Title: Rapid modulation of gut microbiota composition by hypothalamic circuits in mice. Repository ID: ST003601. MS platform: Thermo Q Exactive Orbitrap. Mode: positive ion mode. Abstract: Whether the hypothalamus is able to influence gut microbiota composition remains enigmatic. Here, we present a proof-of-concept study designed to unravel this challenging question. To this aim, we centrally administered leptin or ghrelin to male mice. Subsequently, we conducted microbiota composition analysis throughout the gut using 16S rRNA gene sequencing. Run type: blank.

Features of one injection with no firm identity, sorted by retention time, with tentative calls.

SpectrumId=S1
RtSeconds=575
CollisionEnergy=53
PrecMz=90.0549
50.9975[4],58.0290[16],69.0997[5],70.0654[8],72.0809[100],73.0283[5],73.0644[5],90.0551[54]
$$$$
The ion is C3H8NO2+.

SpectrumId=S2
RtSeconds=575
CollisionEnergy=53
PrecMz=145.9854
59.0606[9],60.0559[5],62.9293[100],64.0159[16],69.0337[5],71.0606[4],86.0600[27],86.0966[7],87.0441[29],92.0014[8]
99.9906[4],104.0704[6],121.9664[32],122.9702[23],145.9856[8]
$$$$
Reads as inorganic or metal-containing ion. The spectrum may be mixed.

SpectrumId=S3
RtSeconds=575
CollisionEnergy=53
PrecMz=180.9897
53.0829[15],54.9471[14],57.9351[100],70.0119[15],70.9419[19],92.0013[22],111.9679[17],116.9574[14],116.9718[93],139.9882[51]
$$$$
Reads as inorganic or metal-containing ion.

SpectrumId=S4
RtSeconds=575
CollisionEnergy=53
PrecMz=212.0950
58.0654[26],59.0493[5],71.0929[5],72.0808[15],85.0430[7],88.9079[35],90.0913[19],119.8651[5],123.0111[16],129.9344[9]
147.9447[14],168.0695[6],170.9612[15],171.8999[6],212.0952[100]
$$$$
The ion is C7H18NO4S+.

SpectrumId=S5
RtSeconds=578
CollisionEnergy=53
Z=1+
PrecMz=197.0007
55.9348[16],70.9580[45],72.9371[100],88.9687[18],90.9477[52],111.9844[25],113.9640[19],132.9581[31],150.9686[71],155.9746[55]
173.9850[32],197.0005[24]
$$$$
Reads as inorganic or metal-containing ion.

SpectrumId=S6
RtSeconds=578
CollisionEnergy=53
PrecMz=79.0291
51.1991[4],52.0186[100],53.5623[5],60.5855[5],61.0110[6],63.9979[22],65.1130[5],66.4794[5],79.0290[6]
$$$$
C4H3N2+; most likely C4H2N2 as [M+H]+. No structure assigned.
Assigned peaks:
  52.0186 C3H2N+ (HCN lost)
  79.0290 precursor
Ranked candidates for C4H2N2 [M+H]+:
  fumaronitrile, N#CC=CC#N 0.23
  none of these 0.77

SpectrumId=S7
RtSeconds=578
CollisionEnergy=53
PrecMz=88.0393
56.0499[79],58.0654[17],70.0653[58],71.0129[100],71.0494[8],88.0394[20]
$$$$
The ion is C3H6NO2+. The spectrum may be mixed.

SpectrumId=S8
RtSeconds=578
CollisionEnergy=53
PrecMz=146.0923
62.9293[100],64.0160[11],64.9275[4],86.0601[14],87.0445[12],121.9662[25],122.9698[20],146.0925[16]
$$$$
The ion is C5H12N3O2+. This scan alone may not settle the call. Much of the strong signal is not assigned to this ion. The spectrum may be mixed.
